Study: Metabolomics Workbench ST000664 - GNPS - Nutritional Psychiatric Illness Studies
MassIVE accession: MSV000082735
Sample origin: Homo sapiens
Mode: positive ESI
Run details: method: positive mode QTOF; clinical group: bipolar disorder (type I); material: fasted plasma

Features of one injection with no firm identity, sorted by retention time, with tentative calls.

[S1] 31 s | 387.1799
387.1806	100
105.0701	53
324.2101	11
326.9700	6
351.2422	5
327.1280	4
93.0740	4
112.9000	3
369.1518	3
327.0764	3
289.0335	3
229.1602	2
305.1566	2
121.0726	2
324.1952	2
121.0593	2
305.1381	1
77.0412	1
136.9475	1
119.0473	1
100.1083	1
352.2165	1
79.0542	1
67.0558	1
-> [M+H]+ of C22H26O6; best candidate, uncertain: Cc1ccc(C2OC3COC(c4ccc(C)cc4)OC3C(C(O)CO)O2)cc1. A better scan would help confirm this. Estimated probability 0.56.
Ranked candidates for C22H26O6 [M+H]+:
  Cc1ccc(C2OC3COC(c4ccc(C)cc4)OC3C(C(O)CO)O2)cc1 (0.56)
  Cc1ccc(COC2OC3COC(c4ccc(C)cc4)OC3C(O)C2O)cc1 (0.04)
  none of these (0.40)
Annotated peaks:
  m/z 387.1806 C22H27O6+ precursor
  m/z 305.1566 C21H21O2+
  m/z 229.1602 C16H21O+
  m/z 105.0701 C8H9+

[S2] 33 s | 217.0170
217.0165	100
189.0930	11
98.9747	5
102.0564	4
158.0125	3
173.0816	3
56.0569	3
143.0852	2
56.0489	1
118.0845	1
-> No annotation.

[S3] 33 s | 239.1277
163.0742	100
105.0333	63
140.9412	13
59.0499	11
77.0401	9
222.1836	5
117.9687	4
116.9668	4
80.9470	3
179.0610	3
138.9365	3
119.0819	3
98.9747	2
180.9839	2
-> Composition C13H19O4+; not identified further. A better scan would help confirm this.

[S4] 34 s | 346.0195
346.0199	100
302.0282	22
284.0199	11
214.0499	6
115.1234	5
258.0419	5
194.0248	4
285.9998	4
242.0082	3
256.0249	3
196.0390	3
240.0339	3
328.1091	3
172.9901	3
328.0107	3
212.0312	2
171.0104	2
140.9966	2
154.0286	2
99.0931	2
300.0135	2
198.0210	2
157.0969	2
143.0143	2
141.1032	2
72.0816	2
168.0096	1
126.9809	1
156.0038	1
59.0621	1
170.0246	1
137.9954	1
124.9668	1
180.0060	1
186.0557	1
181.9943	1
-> Likely metal adduct ion. Estimated probability 0.65.

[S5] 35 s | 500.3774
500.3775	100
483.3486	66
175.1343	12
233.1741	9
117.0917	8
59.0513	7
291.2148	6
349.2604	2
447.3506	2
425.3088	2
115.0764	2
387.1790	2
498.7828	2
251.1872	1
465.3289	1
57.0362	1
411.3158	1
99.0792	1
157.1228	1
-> Composition C24H54NO9+; not identified further. A better scan would help confirm this.

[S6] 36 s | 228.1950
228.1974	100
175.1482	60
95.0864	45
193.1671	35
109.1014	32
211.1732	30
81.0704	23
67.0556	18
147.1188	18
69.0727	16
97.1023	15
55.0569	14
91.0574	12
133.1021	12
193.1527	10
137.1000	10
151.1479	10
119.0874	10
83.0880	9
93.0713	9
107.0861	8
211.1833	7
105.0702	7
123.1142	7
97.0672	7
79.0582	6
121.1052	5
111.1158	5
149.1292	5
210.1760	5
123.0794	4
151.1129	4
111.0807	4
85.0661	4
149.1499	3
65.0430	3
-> Composition C13H26NO2+; not identified further. Class: Fatty Acyls. A better scan would help confirm this. Estimated probability 0.98.
Annotated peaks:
  m/z 228.1974 C13H26NO2+ precursor
  m/z 175.1482 C13H19+
  m/z 151.1479 C11H19+
  m/z 151.1129 C10H15O+
  m/z 133.1021 C10H13+
  m/z 111.0807 C7H11O+
  m/z 109.1014 C8H13+
  m/z 107.0861 C8H11+
  m/z 105.0702 C8H9+
  m/z 97.1023 C7H13+
  m/z 95.0864 C7H11+
  m/z 93.0713 C7H9+
  m/z 85.0661 C5H9O+
  m/z 81.0704 C6H9+

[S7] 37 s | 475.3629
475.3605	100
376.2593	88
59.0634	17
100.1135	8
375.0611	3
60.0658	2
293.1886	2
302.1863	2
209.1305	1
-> Candidate ion formulas, none certain: C27H47N4O3+ 0.10. Small ions: 100.1135 C6H14N+.

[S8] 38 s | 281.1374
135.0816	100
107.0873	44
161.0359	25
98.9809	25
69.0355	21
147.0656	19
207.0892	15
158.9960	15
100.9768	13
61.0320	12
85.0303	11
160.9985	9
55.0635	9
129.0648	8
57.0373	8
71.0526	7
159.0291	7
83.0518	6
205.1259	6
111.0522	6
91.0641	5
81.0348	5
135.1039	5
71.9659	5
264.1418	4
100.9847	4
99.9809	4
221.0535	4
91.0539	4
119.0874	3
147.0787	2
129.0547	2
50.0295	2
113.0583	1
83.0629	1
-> Precursor loses C6H10O4 to 135.0816.

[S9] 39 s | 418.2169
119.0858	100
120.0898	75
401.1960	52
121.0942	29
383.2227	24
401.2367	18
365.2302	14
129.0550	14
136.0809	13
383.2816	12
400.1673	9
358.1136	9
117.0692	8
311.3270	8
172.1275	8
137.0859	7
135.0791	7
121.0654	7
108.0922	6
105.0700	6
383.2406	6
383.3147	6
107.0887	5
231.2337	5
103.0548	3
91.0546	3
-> Small ions: 119.0858 C9H11+, 105.0700 C8H9+.

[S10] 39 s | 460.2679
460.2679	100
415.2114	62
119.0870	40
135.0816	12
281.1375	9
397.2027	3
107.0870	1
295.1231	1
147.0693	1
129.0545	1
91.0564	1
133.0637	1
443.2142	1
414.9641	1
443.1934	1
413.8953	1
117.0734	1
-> Tentative composition C26H38NO6+. Estimated probability 0.59.
Annotated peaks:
  m/z 460.2679 C26H38NO6+ precursor
  m/z 415.2114 C24H31O6+
  m/z 397.2027 C24H29O5+
  m/z 281.1375 C15H21O5+
  m/z 135.0816 C9H11O+
  m/z 119.0870 C9H11+

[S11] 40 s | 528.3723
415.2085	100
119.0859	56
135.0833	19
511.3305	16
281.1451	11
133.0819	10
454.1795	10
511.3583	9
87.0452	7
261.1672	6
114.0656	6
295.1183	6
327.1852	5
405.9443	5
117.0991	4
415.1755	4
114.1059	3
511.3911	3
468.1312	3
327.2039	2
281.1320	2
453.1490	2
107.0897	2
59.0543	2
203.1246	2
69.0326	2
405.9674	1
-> Tentative composition C25H54NO10+. This spectrum alone may not be enough to confirm it.

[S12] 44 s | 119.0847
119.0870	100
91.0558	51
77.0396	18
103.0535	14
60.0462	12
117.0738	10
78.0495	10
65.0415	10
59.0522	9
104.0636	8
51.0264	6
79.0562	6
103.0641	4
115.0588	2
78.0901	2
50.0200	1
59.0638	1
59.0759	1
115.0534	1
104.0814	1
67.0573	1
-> Tentative composition C9H11+. May be an in-source fragment.

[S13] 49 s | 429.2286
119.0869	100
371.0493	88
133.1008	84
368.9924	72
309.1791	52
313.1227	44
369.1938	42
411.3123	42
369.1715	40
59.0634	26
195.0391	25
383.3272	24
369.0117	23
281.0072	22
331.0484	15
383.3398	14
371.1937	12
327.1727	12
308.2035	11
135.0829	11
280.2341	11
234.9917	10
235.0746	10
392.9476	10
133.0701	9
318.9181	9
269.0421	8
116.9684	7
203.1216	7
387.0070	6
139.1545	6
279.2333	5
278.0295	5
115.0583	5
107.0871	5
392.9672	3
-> Tentative composition C25H33O6+. A better scan would help confirm this.

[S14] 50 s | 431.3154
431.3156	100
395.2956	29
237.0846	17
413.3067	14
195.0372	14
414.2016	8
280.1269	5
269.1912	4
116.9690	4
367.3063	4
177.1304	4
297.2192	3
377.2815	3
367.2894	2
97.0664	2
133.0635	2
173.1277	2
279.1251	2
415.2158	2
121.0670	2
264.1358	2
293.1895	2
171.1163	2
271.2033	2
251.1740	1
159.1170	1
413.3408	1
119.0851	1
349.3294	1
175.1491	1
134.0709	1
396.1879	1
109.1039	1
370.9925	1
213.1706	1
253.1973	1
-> Composition C27H43O4+; not identified further. A better scan would help confirm this.

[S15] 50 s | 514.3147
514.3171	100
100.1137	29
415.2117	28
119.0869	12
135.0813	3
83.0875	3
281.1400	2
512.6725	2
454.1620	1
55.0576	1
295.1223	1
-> Small ions: 135.0813 C9H11O+, 119.0869 C9H11+.
